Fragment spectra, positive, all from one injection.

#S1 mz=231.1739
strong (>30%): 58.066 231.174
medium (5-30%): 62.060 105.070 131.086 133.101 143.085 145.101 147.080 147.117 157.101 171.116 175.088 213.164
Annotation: Best ion formula, uncertain: C16H23O+. Confidence 0.88. RT = 223 s.
Possible structures for C16H22O [M+H]+ (probability): 0.06 16-oxatetracyclo[8.7.0.02,7.011,15]heptadeca-7,13-diene, C1=CC2OCC3C4CCCCC4=CCC3C2C1 | 0.04 C=C(C)C1CC=CC(C=O)=C2CCC(C)C2C1 (in silico) | 0.03 C=C(C)C1C=CC(C=O)=C2CCC(C)C2CC1 (in silico) | 0.87 other
Annotated peaks: 105.070 C8H9+ (C8H14O lost) | 131.086 C10H11+ (C6H12O lost) | 133.101 C10H13+ (C6H10O lost) | 143.085 C11H11+ (C5H12O lost) | 145.101 C11H13+ (C5H10O lost) | 147.080 C10H11O+ (C6H12 lost) | 147.117 C11H15+ (C5H8O lost) | 157.101 C12H13+ (C4H10O lost) | 171.116 C13H15+ (C3H8O lost) | 213.164 C16H21+ (H2O lost) | 231.174 C16H23O+ precursor

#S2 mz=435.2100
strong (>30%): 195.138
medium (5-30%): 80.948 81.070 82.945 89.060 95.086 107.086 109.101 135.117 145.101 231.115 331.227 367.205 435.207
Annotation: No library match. Formula: undetermined. Fragments with one fitting formula: 145.101 C11H13+, 135.117 C10H15+, 109.101 C8H13+, 107.086 C8H11+, 95.086 C7H11+, 89.060 C4H9O2+, 81.070 C6H9+. RT = 315 s

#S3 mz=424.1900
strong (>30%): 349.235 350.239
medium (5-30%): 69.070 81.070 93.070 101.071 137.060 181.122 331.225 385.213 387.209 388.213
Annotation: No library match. Formula: undetermined. Fragments with one fitting formula: 101.071 C4H9N2O+, 93.070 C7H9+, 81.070 C6H9+, 69.070 C5H9+. RT = 279 s

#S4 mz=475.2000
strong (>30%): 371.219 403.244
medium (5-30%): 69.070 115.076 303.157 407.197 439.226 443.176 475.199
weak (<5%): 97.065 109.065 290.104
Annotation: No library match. Formula: undetermined. Fragments with one fitting formula: 115.076 C6H11O2+, 69.070 C5H9+. RT = 313 s

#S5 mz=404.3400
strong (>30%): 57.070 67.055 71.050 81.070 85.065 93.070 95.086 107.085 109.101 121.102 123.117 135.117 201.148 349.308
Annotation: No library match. Formula: undetermined. Fragments with one fitting formula: 135.117 C10H15+, 123.117 C9H15+, 121.102 C9H13+, 109.101 C8H13+, 107.085 C8H11+, 95.086 C7H11+, 93.070 C7H9+, 81.070 C6H9+, 71.050 C4H7O+, 67.055 C5H7+, 57.070 C4H9+. RT = 272 s

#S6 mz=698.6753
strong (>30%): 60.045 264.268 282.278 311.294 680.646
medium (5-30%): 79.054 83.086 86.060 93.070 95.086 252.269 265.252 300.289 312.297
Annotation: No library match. Formula candidates: C47H88NO2+ (score 0.37, explains 91%). Fragments with one fitting formula: 95.086 C7H11+, 93.070 C7H9+, 86.060 C4H8NO+, 83.086 C6H11+, 79.054 C6H7+, 60.045 C2H6NO+. RT = 356 s

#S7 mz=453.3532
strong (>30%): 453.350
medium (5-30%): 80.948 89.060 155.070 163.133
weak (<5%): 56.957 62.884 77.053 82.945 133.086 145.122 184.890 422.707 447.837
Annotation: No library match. Formula: undetermined. Fragments with one fitting formula: 163.133 C8H19O3+, 89.060 C4H9O2+. Often a marker: 89.060 (polyethylene glycol unit); isomers are possible. RT = 350 s

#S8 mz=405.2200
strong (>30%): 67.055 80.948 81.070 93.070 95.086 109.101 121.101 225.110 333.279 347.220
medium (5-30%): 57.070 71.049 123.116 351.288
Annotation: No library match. Formula: undetermined. Fragments with one fitting formula: 123.116 C9H15+, 121.101 C9H13+, 109.101 C8H13+, 95.086 C7H11+, 93.070 C7H9+, 81.070 C6H9+, 71.049 C4H7O+, 67.055 C5H7+, 57.070 C4H9+. RT = 295 s

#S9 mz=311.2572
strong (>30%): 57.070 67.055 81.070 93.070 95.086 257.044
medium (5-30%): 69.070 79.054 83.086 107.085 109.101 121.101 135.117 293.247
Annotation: Ion formula C19H35O3+; adduct and structure open. Confidence 0.99. RT = 187 s.
Annotated peaks: 57.070 C4H9+ | 67.055 C5H7+ | 69.070 C5H9+ | 79.054 C6H7+ | 81.070 C6H9+ | 83.086 C6H11+ | 93.070 C7H9+ | 95.086 C7H11+ | 107.085 C8H11+ | 109.101 C8H13+ | 121.101 C9H13+ (C10H22O3 lost) | 135.117 C10H15+ (C9H20O3 lost) | 293.247 C19H33O2+ (H2O lost)

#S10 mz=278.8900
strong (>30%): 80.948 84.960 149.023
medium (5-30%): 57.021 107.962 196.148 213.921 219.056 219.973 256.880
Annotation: Reads as inorganic or metal-containing ion. Confidence 0.80. RT = 561 s

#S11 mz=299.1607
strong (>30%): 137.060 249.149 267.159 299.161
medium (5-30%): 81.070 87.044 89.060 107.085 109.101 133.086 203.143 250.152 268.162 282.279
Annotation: Best ion formula, uncertain: C17H24NaO3+. Confidence 0.59. RT = 259 s.
Annotated peaks: 81.070 C6H9+ | 87.044 C4H7O2+ | 107.085 C8H11+ (C9H13NaO3 lost) | 109.101 C8H13+ (C9H11NaO3 lost) | 137.060 C8H9O2+ (C9H15NaO lost) | 203.143 C14H19O+ (C3H5NaO2 lost) | 249.149 C15H21O3+ (C2H3Na lost) | 299.161 C17H24NaO3+ precursor

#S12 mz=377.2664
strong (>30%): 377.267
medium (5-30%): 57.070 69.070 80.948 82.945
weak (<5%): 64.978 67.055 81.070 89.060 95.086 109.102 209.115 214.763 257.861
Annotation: Best ion formula, uncertain: C21H38NaO4+. This ion alone may not settle the call. RT = 323 s

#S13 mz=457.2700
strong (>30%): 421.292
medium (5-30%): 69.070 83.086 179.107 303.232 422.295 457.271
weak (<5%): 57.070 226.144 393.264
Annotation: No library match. Formula: undetermined. Precursor loses HCl to 421.292. Fragments with one fitting formula: 83.086 C6H11+, 69.070 C5H9+. RT = 302 s

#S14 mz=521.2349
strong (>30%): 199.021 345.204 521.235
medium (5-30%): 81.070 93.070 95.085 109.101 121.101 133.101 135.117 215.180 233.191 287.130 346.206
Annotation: Ion C25H38NaO10+, likely [M+Na]+ of C25H38O10; structure open. This ion alone may not settle the call. Confidence 0.89. RT = 221 s.
Annotated peaks: 81.070 C6H9+ | 93.070 C7H9+ | 95.085 C7H11+ | 109.101 C8H13+ | 121.101 C9H13+ | 133.101 C10H13+ | 135.117 C10H15+ | 199.021 C6H8NaO6+ | 215.180 C16H23+ | 233.191 C16H25O+ | 345.204 C19H30NaO4+ (C6H8O6 lost) | 521.235 C25H38NaO10+ precursor

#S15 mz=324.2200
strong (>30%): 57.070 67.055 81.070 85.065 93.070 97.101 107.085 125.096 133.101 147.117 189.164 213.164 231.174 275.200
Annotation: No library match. Formula: undetermined. Fragments with one fitting formula: 147.117 C11H15+, 133.101 C10H13+, 107.085 C8H11+, 97.101 C7H13+, 93.070 C7H9+, 81.070 C6H9+, 67.055 C5H7+, 57.070 C4H9+. RT = 251 s

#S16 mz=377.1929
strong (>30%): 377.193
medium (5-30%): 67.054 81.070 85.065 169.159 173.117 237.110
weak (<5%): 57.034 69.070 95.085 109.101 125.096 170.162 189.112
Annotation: Ion C19H30NaO6+, likely [M+Na]+ of C19H30O6; structure open. Confidence 0.90. RT = 220 s.
Annotated peaks: 57.034 C3H5O+ | 67.054 C5H7+ | 69.070 C5H9+ | 81.070 C6H9+ | 85.065 C5H9O+ | 95.085 C7H11+ | 109.101 C8H13+ | 125.096 C8H13O+ | 169.159 C11H21O+ | 173.117 C9H17O3+ | 189.112 C9H17O4+ (C10H13NaO2 lost) | 237.110 C11H18NaO4+ (C8H12O2 lost) | 377.193 C19H30NaO6+ precursor

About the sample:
Source given for the study: environmental samples
MS platform: Q Exactive
Preparation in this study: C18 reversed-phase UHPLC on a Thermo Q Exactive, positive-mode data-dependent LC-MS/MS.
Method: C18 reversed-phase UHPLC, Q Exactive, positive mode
Study: EMP 500 Metabolomics
